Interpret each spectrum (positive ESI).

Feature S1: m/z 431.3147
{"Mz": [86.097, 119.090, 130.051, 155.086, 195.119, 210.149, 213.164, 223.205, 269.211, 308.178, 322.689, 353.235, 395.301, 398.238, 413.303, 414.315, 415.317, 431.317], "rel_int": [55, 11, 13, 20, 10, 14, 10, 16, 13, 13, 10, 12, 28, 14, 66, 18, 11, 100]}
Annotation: Precursor loses H2O to 413.303. Low-mass fragments fit 155.086 C12H11+, 86.097 C5H12N+. No confident formula. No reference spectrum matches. It comes off at 6.0 min.

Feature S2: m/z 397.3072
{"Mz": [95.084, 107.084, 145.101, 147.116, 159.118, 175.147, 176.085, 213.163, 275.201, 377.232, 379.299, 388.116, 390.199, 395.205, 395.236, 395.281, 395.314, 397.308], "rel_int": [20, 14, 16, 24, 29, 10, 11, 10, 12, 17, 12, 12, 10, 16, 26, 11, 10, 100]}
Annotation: Tentative composition C22H41N2O4+. This scan alone may not settle the call. It comes off at 6.0 min.

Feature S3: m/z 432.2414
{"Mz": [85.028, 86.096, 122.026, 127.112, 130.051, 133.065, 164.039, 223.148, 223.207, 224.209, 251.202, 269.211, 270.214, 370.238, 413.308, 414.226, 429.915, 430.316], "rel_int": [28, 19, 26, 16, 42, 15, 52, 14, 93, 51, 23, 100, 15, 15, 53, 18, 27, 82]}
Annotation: C21H38NO6S+; most likely C21H37NO6S as [M+H]+. No structure assigned. It comes off at 6.0 min.

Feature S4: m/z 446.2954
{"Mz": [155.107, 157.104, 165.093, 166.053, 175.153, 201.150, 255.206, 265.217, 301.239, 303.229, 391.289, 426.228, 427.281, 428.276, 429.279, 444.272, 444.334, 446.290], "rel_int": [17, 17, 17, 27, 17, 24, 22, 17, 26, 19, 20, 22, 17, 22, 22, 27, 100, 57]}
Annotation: Low-mass fragments fit 155.107 C9H15O2+. No confident formula. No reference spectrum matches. It comes off at 6.0 min.

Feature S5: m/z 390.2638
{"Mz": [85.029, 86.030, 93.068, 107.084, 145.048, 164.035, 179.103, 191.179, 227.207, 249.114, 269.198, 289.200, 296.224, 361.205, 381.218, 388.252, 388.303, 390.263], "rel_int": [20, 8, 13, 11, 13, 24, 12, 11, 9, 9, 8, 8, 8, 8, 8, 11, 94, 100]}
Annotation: Tentative composition C23H36NO4+. It comes off at 6.1 min.

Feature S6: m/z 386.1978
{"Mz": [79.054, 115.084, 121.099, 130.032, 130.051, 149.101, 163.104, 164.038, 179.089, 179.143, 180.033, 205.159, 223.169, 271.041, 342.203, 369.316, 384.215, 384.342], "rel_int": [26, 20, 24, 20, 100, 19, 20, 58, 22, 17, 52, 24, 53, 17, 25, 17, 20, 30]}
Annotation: Tentative composition C19H32NO5S+. This scan alone may not settle the call. It comes off at 6.3 min.
Peak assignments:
- 79.054 C6H7+
- 130.032 C5H8NOS+
- 130.051 C5H8NO3+
- 164.038 C5H10NO3S+
- 179.089 C11H15S+
- 179.143 C12H19O+
- 180.033 C5H10NO4S+
- 205.159 C14H21O+
- 223.169 C14H23O2+

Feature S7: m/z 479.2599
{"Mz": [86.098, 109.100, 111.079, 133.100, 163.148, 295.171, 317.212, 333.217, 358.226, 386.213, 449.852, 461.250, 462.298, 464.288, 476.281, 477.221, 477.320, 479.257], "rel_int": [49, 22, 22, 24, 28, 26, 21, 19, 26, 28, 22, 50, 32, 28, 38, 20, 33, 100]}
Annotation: Tentative composition C25H39N2O5S+. This scan alone may not settle the call. It comes off at 6.4 min.

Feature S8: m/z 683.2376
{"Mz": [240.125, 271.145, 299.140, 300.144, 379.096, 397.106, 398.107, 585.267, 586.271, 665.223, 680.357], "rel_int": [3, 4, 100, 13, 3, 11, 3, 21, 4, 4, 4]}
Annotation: Tentative composition C33H39N4O10S+. It comes off at 6.4 min.
Ranked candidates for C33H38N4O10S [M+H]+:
- C=CC1=C(C)C(=Cc2[nH]c(Cc3[nH]c(C=C4NC(=O)C(C)=C4CCOS(=O)(=O)O)c(C)c3CCC(=O)O)c(CCC(=O)O)c2C)NC1=O (in silico): 0.07
- C=CC1=C(C)C(=O)NC1=Cc1[nH]c(Cc2[nH]c(C=C3NC(=O)C(CCOS(=O)(=O)O)=C3C)c(C)c2CCC(=O)O)c(CCC(=O)O)c1C (in silico): 0.04
- not listed: 0.89

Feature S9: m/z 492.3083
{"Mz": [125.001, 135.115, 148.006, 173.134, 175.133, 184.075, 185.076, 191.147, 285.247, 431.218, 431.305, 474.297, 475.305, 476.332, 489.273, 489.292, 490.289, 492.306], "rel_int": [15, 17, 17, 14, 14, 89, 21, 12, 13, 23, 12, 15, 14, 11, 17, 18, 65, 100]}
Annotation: Tentative composition C24H47NO7P+. It comes off at 6.4 min.

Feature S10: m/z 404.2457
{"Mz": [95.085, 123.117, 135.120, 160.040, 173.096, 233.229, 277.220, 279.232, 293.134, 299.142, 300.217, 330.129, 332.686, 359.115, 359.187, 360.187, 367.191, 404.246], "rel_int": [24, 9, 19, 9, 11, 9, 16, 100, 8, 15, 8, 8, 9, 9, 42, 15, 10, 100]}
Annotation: Tentative composition C20H38NO5S+. It comes off at 6.5 min.
Peak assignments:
- 95.085 C7H11+
- 123.117 C9H15+
- 173.096 C12H13O+
- 277.220 C15H33O2S+
- 279.232 C18H31O2+
- 300.217 C16H30NO4+
- 359.187 C18H31O5S+
- 404.246 precursor

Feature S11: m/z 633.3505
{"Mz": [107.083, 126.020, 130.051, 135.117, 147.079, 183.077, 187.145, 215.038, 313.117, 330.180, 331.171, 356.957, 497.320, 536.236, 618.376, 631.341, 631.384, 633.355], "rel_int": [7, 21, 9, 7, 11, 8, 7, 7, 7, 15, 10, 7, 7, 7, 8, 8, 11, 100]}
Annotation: Low-mass fragments fit 135.117 C10H15+. No confident formula. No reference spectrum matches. It comes off at 6.5 min.

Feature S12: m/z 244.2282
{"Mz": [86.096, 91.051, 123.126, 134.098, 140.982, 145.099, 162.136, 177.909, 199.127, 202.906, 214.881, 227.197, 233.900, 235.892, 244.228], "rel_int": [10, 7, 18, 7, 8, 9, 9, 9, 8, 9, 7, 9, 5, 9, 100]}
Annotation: Tentative composition C14H30NO2+. This scan alone may not settle the call. It comes off at 6.5 min.

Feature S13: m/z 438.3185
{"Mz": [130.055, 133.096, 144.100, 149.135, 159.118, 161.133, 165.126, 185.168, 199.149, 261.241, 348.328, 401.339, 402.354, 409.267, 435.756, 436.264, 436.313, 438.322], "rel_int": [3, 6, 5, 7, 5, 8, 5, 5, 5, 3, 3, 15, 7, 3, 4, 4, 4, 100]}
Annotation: Tentative composition C25H44NO5+. This scan alone may not settle the call. It comes off at 6.7 min.

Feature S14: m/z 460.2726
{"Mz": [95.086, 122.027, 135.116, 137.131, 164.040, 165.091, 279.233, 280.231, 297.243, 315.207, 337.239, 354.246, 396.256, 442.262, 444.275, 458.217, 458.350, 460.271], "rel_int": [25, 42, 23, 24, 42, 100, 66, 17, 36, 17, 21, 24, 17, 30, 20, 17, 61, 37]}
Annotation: Tentative composition C23H42NO6S+. It comes off at 6.8 min.
Peak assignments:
- 95.086 C7H11+
- 122.027 C3H8NO2S+
- 135.116 C10H15+
- 165.091 C10H13O2+
- 279.233 C18H31O2+
- 297.243 C18H33O3+
- 337.239 C20H33O4+
- 354.246 C20H36NO2S+
- 396.256 C22H38NO3S+
- 442.262 C23H40NO5S+
- 460.271 precursor

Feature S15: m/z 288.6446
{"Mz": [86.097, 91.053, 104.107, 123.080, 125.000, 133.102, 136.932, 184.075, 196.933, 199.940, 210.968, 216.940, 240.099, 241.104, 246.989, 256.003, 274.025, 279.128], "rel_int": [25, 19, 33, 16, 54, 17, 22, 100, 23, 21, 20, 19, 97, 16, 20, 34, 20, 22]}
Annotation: No confident formula. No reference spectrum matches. It comes off at 7.2 min.

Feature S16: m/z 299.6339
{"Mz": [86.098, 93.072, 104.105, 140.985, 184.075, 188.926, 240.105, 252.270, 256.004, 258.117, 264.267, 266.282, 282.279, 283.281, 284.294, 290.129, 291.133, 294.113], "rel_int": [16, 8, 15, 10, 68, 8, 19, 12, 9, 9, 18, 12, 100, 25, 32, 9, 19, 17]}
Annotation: No confident formula. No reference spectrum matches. It comes off at 7.2 min.

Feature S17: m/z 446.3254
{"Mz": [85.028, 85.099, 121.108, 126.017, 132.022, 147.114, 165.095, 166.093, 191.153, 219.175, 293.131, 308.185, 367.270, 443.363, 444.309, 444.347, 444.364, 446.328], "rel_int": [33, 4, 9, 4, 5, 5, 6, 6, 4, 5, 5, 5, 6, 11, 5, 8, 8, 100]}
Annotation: Tentative composition C27H44NO4+. It comes off at 7.3 min.

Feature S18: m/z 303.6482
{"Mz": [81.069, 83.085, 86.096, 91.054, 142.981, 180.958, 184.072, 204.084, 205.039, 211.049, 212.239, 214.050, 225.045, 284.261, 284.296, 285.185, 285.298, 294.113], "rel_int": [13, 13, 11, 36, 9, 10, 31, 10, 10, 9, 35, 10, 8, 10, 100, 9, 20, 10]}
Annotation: Low-mass fragments fit 91.054 C7H7+, 86.096 C5H12N+, 83.085 C6H11+. No confident formula. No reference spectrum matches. It comes off at 7.3 min.

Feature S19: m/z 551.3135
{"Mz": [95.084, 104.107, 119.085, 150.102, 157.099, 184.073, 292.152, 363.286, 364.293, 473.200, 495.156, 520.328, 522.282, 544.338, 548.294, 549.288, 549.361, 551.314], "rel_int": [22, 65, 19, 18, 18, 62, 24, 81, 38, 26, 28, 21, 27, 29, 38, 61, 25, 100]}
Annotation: Low-mass fragments fit 150.102 C8H12N3+, 119.085 C9H11+, 104.107 C5H14NO+. No confident formula. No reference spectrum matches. It comes off at 7.3 min.

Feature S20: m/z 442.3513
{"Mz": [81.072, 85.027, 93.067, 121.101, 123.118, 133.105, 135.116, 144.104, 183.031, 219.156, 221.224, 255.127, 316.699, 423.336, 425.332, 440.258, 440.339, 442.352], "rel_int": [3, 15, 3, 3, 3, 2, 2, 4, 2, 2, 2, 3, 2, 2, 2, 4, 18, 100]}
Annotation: Tentative composition C25H48NO5+. It comes off at 7.3 min.

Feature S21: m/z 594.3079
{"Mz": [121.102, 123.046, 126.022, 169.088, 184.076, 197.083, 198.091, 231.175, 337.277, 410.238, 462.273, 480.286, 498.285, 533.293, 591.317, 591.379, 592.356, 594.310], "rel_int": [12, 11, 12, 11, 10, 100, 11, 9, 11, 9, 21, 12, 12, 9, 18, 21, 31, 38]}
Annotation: No confident formula. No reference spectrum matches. It comes off at 7.4 min.

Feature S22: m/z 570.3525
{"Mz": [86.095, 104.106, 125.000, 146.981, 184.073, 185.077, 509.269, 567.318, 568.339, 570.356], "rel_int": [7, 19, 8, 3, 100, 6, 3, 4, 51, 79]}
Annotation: C30H53NO7P+; most likely C30H52NO7P as [M+H]+. No structure assigned. Class: Glycerophospholipids. It comes off at 7.4 min.
Peak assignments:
- 125.000 C2H6O4P+
- 184.073 C5H15NO4P+
- 570.356 precursor

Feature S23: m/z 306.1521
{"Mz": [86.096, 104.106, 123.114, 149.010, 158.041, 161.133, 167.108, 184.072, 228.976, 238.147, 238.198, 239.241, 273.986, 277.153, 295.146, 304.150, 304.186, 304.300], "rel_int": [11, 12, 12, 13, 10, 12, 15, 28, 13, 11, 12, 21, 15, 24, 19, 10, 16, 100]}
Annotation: Low-mass fragments fit 161.133 C12H17+, 104.106 C5H14NO+, 86.096 C5H12N+. No confident formula. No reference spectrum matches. It comes off at 7.5 min.

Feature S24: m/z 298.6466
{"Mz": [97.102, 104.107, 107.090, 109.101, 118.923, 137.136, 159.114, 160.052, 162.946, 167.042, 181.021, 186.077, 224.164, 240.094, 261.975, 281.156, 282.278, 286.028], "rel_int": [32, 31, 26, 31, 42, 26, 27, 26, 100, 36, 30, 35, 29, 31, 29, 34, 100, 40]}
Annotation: No confident formula. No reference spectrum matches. It comes off at 7.8 min.

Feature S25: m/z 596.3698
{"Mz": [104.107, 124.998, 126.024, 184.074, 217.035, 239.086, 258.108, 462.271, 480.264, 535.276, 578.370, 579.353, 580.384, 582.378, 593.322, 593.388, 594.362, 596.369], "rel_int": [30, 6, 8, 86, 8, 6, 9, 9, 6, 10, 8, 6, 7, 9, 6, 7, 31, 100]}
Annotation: Likely the lipid LPC 24:6 (C32H54NO7P, [M+H]+). It comes off at 7.8 min.
Peak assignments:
- 104.107 C5H14NO+
- 184.074 C5H15NO4P+
- 239.086 C19H11+
- 480.264 C29H39NO3P+
- 596.369 precursor

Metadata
Organism: Mus musculus
MS platform: maXis
Preparation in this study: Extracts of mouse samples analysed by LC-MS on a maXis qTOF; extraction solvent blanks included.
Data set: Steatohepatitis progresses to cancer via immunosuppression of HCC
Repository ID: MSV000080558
